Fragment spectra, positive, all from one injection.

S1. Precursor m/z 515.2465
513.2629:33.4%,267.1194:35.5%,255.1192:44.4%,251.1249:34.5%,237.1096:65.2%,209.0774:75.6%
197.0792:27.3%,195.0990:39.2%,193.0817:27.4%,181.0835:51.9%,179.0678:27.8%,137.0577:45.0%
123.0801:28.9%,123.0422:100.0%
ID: Ion formula probably C21H35N6O9+. This spectrum alone may not be enough to confirm it. It comes off at 9.5 min.

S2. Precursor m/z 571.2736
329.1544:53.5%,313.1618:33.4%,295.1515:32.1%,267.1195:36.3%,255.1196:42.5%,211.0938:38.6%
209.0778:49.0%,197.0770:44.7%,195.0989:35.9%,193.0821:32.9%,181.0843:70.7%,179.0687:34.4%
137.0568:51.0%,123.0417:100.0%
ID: Formula candidates: C26H44NaO12+ 0.12. It comes off at 9.1 min.

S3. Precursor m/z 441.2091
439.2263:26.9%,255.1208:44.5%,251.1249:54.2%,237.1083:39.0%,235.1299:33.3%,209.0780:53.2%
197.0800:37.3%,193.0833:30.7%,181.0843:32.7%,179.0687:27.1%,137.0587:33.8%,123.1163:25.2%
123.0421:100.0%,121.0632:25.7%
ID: C20H34NaO9+; most likely C20H34O9 as [M+Na]+. No structure assigned. This scan alone may not settle the call. It comes off at 9.5 min.
Assigned peaks: 123.1163: C9H15+ | 251.1249: C12H20NaO4+ loss of C8H14O5

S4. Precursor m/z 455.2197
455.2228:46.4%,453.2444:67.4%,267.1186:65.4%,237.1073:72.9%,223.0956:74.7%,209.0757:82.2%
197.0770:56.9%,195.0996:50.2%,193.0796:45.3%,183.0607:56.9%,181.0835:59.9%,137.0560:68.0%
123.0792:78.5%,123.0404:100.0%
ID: Ion formula probably C25H31N2O6+. This spectrum alone may not be enough to confirm it. It comes off at 8.0 min.
Candidates for C25H30N2O6 [M+H]+, with the chance of each: COc1cc(C=CC(=O)NCCCCCNC(=O)C=Cc2ccc(O)c(OC)c2)ccc1O (in silico), p=0.11 | none of these, p=0.89
Assigned peaks: 223.0956: C12H15O4+ | 455.2228: C25H31N2O6+ (precursor)

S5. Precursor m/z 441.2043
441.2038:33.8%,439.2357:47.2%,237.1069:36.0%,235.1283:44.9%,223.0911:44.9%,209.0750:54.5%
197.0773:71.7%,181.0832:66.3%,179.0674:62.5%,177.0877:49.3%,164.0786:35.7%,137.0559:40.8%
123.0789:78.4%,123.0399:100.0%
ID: Ion formula probably C20H34NaO9+. This scan alone may not settle the call. It comes off at 8.0 min.
Assigned peaks: 177.0877: C9H14NaO2+

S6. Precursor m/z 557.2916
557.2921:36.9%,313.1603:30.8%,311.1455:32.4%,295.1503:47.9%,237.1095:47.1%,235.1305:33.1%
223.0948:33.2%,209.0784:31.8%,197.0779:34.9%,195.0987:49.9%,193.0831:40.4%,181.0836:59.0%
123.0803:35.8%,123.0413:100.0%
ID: Formula candidates: C26H46NaO11+ 0.10. It comes off at 9.3 min.

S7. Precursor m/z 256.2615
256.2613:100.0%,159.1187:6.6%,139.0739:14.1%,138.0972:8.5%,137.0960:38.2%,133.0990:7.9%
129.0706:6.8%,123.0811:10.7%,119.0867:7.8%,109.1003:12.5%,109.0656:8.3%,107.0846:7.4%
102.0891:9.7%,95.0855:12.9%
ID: Composition C16H34NO+; not identified further. This scan alone may not settle the call. It comes off at 8.2 min.

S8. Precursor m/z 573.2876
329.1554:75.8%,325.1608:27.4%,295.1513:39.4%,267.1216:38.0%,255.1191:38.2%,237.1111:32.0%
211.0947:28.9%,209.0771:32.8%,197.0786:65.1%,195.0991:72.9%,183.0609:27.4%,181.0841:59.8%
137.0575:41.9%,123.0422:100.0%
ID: Formula candidates: C26H46NaO12+ 0.13. It comes off at 9.3 min.

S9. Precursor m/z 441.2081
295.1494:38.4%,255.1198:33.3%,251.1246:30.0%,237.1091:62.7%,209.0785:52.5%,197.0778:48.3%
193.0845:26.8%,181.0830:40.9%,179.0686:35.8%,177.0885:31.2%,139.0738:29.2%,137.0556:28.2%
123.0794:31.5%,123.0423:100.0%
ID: No annotation. It comes off at 9.0 min.

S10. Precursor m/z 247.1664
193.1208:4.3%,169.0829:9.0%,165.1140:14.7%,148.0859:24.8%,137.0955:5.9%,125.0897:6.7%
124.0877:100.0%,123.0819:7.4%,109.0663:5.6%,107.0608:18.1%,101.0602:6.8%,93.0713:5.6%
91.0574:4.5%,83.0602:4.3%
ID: Ion formula probably C12H19N6+. It comes off at 9.4 min.
Assigned peaks: 83.0602: C4H7N2+ loss of C8H12N4 | 93.0713: C7H9+ loss of C5H10N6 | 107.0608: C6H7N2+ loss of C6H12N4 | 124.0877: C6H10N3+ loss of C6H9N3 | 148.0859: C8H10N3+ loss of C4H9N3 | 165.1140: C8H13N4+ loss of C4H6N2 | 193.1208: C8H13N6+ loss of C4H6

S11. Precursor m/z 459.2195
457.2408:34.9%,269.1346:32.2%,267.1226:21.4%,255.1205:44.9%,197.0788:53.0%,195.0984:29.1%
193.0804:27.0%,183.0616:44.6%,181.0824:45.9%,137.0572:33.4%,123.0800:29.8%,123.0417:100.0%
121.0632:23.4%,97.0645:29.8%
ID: Unassigned. It comes off at 9.5 min.

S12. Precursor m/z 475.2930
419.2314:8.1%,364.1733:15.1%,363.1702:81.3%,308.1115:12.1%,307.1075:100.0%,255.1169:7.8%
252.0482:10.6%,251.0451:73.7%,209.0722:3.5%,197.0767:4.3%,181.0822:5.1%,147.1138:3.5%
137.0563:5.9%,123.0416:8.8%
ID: Tentatively bis(2,4-ditert-butylphenyl) hydrogen phosphate, CC(C)(C)c1ccc(OP(=O)(O)Oc2ccc(C(C)(C)C)cc2C(C)(C)C)c(C(C)(C)C)c1 (C28H43O4P, [M+H]+). Likely class: Organic phosphoric acids and derivatives. It comes off at 8.4 min.
Candidates for C28H43O4P [M+H]+, with the chance of each: bis(2,4-ditert-butylphenyl) hydrogen phosphate, CC(C)(C)c1ccc(OP(=O)(O)Oc2ccc(C(C)(C)C)cc2C(C)(C)C)c(C(C)(C)C)c1, p=0.55 | none of these, p=0.45
Assigned peaks: 251.0451: C12H12O4P+ | 307.1075: C16H20O4P+ loss of C12H24 | 363.1702: C20H28O4P+ loss of C8H16 | 419.2314: C24H36O4P+ loss of C4H8

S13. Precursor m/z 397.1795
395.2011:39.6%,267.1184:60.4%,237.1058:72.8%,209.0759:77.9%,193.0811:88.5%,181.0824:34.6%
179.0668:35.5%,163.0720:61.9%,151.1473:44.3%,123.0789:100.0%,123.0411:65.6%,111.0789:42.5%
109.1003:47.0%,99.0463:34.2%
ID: Formula candidates: C19H29N2O5S+ 0.14. It comes off at 8.0 min.

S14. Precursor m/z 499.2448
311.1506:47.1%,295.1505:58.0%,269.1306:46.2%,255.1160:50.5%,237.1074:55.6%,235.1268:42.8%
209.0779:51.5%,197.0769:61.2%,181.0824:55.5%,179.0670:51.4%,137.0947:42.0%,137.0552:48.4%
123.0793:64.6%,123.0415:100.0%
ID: Unassigned. It comes off at 8.0 min.

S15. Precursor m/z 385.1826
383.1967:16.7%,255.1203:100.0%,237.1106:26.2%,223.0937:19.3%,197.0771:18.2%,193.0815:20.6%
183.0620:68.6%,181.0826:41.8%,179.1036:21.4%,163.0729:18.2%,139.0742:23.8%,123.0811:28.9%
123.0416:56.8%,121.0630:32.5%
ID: Ion formula probably C17H30NaO8+. It comes off at 9.5 min.
Assigned peaks: 121.0630: C6H10NaO+ | 163.0729: C8H12NaO2+ | 179.1036: C9H16NaO2+ | 223.0937: C10H16NaO4+ loss of C7H14O4

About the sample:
Organism or sample type: Homo sapiens
Instrument: maXis
Study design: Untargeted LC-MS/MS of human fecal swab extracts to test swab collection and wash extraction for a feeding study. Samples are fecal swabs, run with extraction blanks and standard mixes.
Material: feces (swab extract)
Extract: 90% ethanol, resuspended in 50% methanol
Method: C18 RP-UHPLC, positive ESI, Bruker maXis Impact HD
Dataset: feeding study
